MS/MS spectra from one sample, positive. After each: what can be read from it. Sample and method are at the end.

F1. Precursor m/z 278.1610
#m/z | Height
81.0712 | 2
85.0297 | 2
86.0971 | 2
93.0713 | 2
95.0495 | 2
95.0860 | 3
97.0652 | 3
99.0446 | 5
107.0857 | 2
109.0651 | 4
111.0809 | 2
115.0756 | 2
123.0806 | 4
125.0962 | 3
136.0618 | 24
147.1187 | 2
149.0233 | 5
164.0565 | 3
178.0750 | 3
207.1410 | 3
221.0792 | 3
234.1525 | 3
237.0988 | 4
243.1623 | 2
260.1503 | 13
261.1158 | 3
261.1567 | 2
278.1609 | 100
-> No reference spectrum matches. Candidate ion formulas, none certain: C13H20N5O2+, score 0.67. Top candidate: [M+H]+ of C13H19N5O2. Under C13H20N5O2+: assigned ions: 260.1503 C13H18N5O+, 164.0565 C6H6N5O+, 136.0618 C5H6N5+, 115.0756 C6H11O2+, 111.0809 C7H11O+, 109.0651 C7H9O+, 107.0857 C8H11+, 99.0446 C5H7O2+, 97.0652 C6H9O+, 95.0860 C7H11+, 95.0495 C6H7O+, 86.0971 C5H12N+. Losses from the precursor: H2O to 260.1503. RT = 2.0 min

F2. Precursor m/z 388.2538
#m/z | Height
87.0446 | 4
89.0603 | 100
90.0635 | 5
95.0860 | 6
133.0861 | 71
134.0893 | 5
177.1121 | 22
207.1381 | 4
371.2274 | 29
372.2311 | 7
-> Likely Octaethylene glycol, OCCOCCOCCOCCOCCOCCOCCOCCO (C16H34O9, [M+NH4]+). Class: Organooxygen compounds. RT = 2.0 min.
Possible structures for C16H34O9 [M+NH4]+ (probability): Octaethylene glycol, OCCOCCOCCOCCOCCOCCOCCOCCO: 89%; not listed: 11%
Fragment ions: m/z 87.0446 C4H7O2+; m/z 89.0603 C4H9O2+; m/z 95.0860 C7H11+; m/z 133.0861 C6H13O3+; m/z 177.1121 C8H17O4+; m/z 207.1381 C13H19O2+; m/z 371.2274 C16H35O9+ (loss of NH3)

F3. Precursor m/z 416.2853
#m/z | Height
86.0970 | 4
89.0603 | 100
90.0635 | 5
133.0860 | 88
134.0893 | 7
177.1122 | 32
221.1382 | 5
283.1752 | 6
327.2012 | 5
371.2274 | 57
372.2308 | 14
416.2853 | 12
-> Ion C18H42NO9+, likely [M+NH4]+ of C18H38O9; structure open. Class: Organooxygen compounds. RT = 2.0 min.
Possible structures for C18H38O9 [M+NH4]+ (probability): 3,6,9,12,15,18,21,24-octaoxahexacosan-1-ol, CCOCCOCCOCCOCCOCCOCCOCCOCCO: 41%; not listed: 59%
Fragment ions: m/z 89.0603 C4H9O2+; m/z 133.0860 C6H13O3+; m/z 177.1122 C8H17O4+; m/z 221.1382 C10H21O5+; m/z 283.1752 C12H27O7+; m/z 327.2012 C14H31O8+ (loss of C4H11NO); m/z 371.2274 C16H35O9+ (loss of C2H7N); m/z 416.2853 C18H42NO9+ precursor

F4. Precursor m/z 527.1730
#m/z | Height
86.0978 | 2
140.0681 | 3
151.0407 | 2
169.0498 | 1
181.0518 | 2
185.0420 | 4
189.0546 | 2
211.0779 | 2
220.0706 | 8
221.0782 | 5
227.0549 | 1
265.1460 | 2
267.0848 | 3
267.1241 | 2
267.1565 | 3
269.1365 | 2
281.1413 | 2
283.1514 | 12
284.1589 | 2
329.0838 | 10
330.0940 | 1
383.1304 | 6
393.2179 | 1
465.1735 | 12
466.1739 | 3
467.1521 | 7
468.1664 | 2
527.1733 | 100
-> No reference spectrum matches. No confident formula. Losses from the precursor: C2H4O2 to 467.1521. RT = 2.1 min

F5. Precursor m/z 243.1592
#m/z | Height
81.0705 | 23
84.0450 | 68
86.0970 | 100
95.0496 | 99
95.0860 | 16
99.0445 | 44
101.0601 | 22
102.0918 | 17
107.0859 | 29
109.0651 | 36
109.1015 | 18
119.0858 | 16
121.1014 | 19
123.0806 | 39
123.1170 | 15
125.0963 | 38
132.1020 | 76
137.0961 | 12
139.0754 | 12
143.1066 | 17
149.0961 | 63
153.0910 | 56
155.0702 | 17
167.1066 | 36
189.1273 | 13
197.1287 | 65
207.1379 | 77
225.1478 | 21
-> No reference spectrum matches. No confident formula. Losses from the precursor: H2O to 225.1478, 2 H2O to 207.1379, 3 H2O to 189.1273. Fragments with one fitting formula: 137.0961 C9H13O+, 123.1170 C9H15+, 121.1014 C9H13+, 109.1015 C8H13+, 109.0651 C7H9O+, 107.0859 C8H11+, 101.0601 C5H9O2+, 99.0445 C5H7O2+, 95.0860 C7H11+, 95.0496 C6H7O+, 86.0970 C5H12N+, 81.0705 C6H9+. Possible markers: 86.0970 (leucine or isoleucine immonium). RT = 2.1 min

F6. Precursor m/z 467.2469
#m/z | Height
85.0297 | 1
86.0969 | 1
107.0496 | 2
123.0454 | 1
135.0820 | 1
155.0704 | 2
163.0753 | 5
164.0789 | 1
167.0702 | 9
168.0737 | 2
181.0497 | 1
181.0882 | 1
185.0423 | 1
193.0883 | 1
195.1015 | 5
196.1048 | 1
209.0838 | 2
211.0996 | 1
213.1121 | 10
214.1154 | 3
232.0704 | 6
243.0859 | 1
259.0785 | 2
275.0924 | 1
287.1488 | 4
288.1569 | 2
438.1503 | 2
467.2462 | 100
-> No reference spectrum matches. No confident formula. Fragments with one fitting formula: 155.0704 C8H11O3+, 107.0496 C7H7O+, 86.0969 C5H12N+. RT = 2.1 min

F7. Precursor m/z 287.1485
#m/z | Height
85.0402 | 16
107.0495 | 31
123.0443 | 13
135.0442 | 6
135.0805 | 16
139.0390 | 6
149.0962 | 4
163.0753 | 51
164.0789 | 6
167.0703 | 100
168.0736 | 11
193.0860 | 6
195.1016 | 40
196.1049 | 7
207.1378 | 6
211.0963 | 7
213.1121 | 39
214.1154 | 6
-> Ion C14H23O6+, likely [M+H]+ of C14H22O6; structure open. RT = 2.1 min.
Possible structures for C14H22O6 [M+H]+ (probability): COc1cc(CCCO)cc(OC)c1OC(CO)CO: 14%; not listed: 86%
Fragment ions: m/z 107.0495 C7H7O+; m/z 123.0443 C7H7O2+; m/z 135.0442 C8H7O2+; m/z 139.0390 C7H7O3+; m/z 149.0962 C10H13O+; m/z 167.0703 C9H11O3+; m/z 193.0860 C11H13O3+ (loss of C3H10O3); m/z 195.1016 C11H15O3+ (loss of C3H8O3); m/z 207.1378 C13H19O2+ (loss of CH4O4); m/z 211.0963 C11H15O4+ (loss of C3H8O2); m/z 213.1121 C11H17O4+ (loss of C3H6O2)

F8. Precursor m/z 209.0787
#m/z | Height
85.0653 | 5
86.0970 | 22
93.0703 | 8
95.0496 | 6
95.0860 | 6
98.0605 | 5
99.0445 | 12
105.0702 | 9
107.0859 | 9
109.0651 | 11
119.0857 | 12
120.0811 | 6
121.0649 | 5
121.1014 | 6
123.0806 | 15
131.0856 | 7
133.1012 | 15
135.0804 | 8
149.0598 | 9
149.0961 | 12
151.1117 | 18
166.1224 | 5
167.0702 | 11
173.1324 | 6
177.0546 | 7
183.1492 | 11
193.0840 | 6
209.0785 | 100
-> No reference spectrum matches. No confident formula. Fragments with one fitting formula: 109.0651 C7H9O+, 107.0859 C8H11+, 99.0445 C5H7O2+, 98.0605 C5H8NO+, 95.0860 C7H11+, 95.0496 C6H7O+, 93.0703 C7H9+, 85.0653 C5H9O+. RT = 2.1 min

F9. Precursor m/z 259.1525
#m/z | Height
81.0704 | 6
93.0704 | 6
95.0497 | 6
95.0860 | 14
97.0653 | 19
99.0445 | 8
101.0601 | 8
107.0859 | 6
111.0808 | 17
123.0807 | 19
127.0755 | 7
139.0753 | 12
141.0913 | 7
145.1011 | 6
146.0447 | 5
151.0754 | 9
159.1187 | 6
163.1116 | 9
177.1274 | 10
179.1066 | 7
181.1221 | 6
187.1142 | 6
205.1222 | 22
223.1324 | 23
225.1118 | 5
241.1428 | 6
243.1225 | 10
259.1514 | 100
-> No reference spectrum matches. No confident formula. Losses from the precursor: H2O to 241.1428, 2 H2O to 223.1324. Fragments with one fitting formula: 145.1011 C11H13+, 141.0913 C8H13O2+, 127.0755 C7H11O2+, 111.0808 C7H11O+, 107.0859 C8H11+, 101.0601 C5H9O2+, 97.0653 C6H9O+, 95.0860 C7H11+, 93.0704 C7H9+, 81.0704 C6H9+. RT = 2.1 min

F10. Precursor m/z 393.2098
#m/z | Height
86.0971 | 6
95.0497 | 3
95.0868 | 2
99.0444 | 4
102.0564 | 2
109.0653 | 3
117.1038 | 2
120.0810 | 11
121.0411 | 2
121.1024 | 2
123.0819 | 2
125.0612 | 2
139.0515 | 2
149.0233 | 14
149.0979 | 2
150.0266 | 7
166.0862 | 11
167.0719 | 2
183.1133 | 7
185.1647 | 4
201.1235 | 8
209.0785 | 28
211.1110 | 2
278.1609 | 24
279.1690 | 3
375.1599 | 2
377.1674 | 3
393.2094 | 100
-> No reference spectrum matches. No confident formula. Fragments with one fitting formula: 120.0810 C8H10N+, 109.0653 C7H9O+, 99.0444 C5H7O2+, 95.0497 C6H7O+, 86.0971 C5H12N+. Possible markers: 120.0810 (phenylalanine immonium), 86.0971 (leucine or isoleucine immonium). RT = 2.1 min

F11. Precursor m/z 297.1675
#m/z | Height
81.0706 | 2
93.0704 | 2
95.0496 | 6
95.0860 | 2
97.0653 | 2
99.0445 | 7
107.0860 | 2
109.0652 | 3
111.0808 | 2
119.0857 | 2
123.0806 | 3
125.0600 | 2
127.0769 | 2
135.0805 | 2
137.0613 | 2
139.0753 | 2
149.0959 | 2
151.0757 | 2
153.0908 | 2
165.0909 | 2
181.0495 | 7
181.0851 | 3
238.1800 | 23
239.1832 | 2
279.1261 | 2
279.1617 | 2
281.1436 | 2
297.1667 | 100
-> Ion formula probably C14H26NaO5+. This spectrum alone may not be enough to confirm it. RT = 2.1 min

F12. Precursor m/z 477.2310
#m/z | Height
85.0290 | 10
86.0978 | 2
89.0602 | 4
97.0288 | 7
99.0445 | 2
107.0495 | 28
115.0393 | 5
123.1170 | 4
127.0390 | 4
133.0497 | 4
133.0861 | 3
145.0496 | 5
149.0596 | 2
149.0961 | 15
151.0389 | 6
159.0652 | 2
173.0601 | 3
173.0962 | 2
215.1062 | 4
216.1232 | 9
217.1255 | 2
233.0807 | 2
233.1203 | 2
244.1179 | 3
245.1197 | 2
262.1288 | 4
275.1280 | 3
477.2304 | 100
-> Ion formula probably C20H38NaO11+. Another ion of the same compound would help confirm this. RT = 2.1 min.
Fragment ions: m/z 85.0290 C4H5O2+; m/z 89.0602 C4H9O2+; m/z 97.0288 C5H5O2+; m/z 99.0445 C5H7O2+; m/z 107.0495 C7H7O+; m/z 115.0393 C5H7O3+; m/z 123.1170 C9H15+; m/z 127.0390 C6H7O3+; m/z 133.0497 C5H9O4+; m/z 133.0861 C6H13O3+; m/z 145.0496 C6H9O4+; m/z 149.0596 C9H9O2+; m/z 149.0961 C10H13O+; m/z 151.0389 C8H7O3+; m/z 159.0652 C7H11O4+; m/z 173.0601 C11H9O2+; m/z 173.0962 C12H13O+; m/z 215.1062 C14H15O2+; m/z 233.0807 C13H13O4+; m/z 477.2304 C20H38NaO11+ precursor

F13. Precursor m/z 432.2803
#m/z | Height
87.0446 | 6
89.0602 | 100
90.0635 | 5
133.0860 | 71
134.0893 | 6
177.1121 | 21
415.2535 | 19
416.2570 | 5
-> Likely Nonaethylene glycol, OCCOCCOCCOCCOCCOCCOCCOCCOCCO (C18H38O10, [M+NH4]+). Class: Organooxygen compounds. RT = 2.2 min.
Possible structures for C18H38O10 [M+NH4]+ (probability): Nonaethylene glycol, OCCOCCOCCOCCOCCOCCOCCOCCOCCO: 88%; not listed: 12%
Fragment ions: m/z 87.0446 C4H7O2+; m/z 89.0602 C4H9O2+; m/z 133.0860 C6H13O3+; m/z 177.1121 C8H17O4+; m/z 415.2535 C18H39O10+ (loss of NH3)

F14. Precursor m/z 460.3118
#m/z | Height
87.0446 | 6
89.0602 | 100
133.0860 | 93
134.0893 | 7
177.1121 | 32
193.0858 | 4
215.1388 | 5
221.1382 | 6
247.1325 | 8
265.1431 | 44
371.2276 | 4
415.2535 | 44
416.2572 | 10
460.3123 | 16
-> [M+NH4]+ of C20H42O10; best candidate, uncertain: PEG-10EO, CCOCCOCCOCCOCCOCCOCCOCCOCCOCCO. Class: Organooxygen compounds. RT = 2.2 min.
Possible structures for C20H42O10 [M+NH4]+ (probability): PEG-10EO, CCOCCOCCOCCOCCOCCOCCOCCOCCOCCO: 53%; not listed: 47%
Fragment ions: m/z 87.0446 C4H7O2+; m/z 89.0602 C4H9O2+; m/z 133.0860 C6H13O3+; m/z 177.1121 C8H17O4+; m/z 193.0858 C11H13O3+; m/z 221.1382 C10H21O5+; m/z 247.1325 C15H19O3+; m/z 371.2276 C16H35O9+ (loss of C4H11NO); m/z 415.2535 C18H39O10+ (loss of C2H7N); m/z 460.3123 C20H46NO10+ precursor

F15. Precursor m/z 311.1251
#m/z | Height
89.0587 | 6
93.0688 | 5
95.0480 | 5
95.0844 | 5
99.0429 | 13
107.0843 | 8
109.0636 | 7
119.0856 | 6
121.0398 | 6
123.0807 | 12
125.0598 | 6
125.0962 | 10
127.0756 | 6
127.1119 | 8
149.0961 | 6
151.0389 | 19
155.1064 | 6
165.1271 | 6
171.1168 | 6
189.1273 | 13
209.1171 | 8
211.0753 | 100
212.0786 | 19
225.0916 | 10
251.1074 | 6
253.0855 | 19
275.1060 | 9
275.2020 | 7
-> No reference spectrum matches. No confident formula. Fragments with one fitting formula: 171.1168 C13H15+, 149.0961 C10H13O+, 127.1119 C8H15O+, 127.0756 C7H11O2+, 125.0598 C7H9O2+, 119.0856 C9H11+. RT = 2.2 min

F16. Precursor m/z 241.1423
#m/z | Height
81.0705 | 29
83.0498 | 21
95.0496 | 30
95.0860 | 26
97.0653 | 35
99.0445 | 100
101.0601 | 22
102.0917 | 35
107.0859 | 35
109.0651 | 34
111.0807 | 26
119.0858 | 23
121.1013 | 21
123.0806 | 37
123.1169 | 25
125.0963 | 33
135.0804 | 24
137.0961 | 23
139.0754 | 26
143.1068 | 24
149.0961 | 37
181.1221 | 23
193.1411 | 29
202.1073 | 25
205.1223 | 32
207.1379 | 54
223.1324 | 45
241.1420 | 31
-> Ion C13H21O4+, likely [M+H]+ of C13H20O4; structure open. RT = 2.2 min.
Fragment ions: m/z 81.0705 C6H9+; m/z 83.0498 C5H7O+; m/z 95.0496 C6H7O+; m/z 95.0860 C7H11+; m/z 97.0653 C6H9O+; m/z 99.0445 C5H7O2+; m/z 101.0601 C5H9O2+; m/z 107.0859 C8H11+; m/z 109.0651 C7H9O+; m/z 111.0807 C7H11O+; m/z 119.0858 C9H11+; m/z 121.1013 C9H13+; m/z 123.1169 C9H15+; m/z 137.0961 C9H13O+; m/z 139.0754 C8H11O2+; m/z 143.1068 C8H15O2+ (loss of C5H6O2); m/z 149.0961 C10H13O+ (loss of C3H8O3); m/z 181.1221 C11H17O2+ (loss of C2H4O2); m/z 205.1223 C13H17O2+ (loss of 2 H2O); m/z 223.1324 C13H19O3+ (loss of H2O); m/z 241.1420 C13H21O4+ precursor

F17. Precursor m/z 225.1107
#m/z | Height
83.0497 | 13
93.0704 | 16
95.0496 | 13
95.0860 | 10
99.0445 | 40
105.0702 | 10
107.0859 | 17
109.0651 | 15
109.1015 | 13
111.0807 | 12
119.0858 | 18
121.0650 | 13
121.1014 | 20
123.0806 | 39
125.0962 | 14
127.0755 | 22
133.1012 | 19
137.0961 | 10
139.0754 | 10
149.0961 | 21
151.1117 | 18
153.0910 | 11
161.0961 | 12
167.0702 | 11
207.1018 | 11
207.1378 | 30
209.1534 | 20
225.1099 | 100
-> Ion formula probably C10H18NaO4+. This spectrum alone may not be enough to confirm it. RT = 2.2 min.
Fragment ions: m/z 83.0497 C5H7O+; m/z 93.0704 C7H9+; m/z 95.0496 C6H7O+; m/z 95.0860 C7H11+; m/z 99.0445 C5H7O2+; m/z 105.0702 C8H9+; m/z 107.0859 C8H11+; m/z 109.0651 C7H9O+; m/z 109.1015 C8H13+; m/z 111.0807 C7H11O+; m/z 119.0858 C9H11+; m/z 121.0650 C8H9O+; m/z 121.1014 C9H13+; m/z 127.0755 C7H11O2+ (loss of C3H7NaO2); m/z 133.1012 C10H13+ (loss of H5NaO4); m/z 137.0961 C9H13O+ (loss of CH5NaO3); m/z 139.0754 C8H11O2+ (loss of C2H7NaO2); m/z 149.0961 C10H13O+ (loss of H5NaO3); m/z 151.1117 C10H15O+ (loss of H3NaO3); m/z 153.0910 C9H13O2+ (loss of CH5NaO2); m/z 225.1099 C10H18NaO4+ precursor

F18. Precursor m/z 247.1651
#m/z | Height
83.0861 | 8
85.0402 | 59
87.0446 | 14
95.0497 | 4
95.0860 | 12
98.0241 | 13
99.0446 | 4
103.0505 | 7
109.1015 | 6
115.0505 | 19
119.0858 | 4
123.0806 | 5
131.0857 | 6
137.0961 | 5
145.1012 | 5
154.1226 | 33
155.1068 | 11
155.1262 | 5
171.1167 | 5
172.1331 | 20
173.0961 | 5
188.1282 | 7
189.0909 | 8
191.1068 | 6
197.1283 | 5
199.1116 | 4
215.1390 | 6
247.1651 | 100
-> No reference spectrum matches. Candidate ion formulas, none certain: C11H23N2O4+, score 0.50. Under C11H23N2O4+: fragments: 215.1390 C10H19N2O3+, 197.1283 C10H17N2O2+, 188.1282 C9H18NO3+, 172.1331 C9H18NO2+, 155.1068 C9H15O2+, 154.1226 C9H16NO+, 137.0961 C9H13O+, 131.0857 C10H11+, 119.0858 C9H11+, 115.0505 C4H7N2O2+, 109.1015 C8H13+, 103.0505 C3H7N2O2+, 99.0446 C5H7O2+, 98.0241 C4H4NO2+, 95.0860 C7H11+, 95.0497 C6H7O+, 85.0402 C3H5N2O+, 83.0861 C6H11+. Losses from the precursor: CH4O to 215.1390, C2H5NO2 to 172.1331. RT = 2.2 min

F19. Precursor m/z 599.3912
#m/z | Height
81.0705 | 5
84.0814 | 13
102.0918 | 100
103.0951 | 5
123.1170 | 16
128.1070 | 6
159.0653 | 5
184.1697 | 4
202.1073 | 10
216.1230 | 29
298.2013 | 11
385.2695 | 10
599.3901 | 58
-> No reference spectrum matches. Candidate ion formulas, none certain: C31H55N2O9+, score 0.39. Fragments with one fitting formula: 128.1070 C7H14NO+, 123.1170 C9H15+, 102.0918 C5H12NO+, 84.0814 C5H10N+. RT = 2.2 min

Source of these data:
Listed for the study as a whole: Homo sapiens, environmental samples
Instrument: Orbitrap (Q-Exactive)
Preparation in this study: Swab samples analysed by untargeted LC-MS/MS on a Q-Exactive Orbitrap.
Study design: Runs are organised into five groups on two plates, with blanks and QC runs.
Sample: material: swab
MassIVE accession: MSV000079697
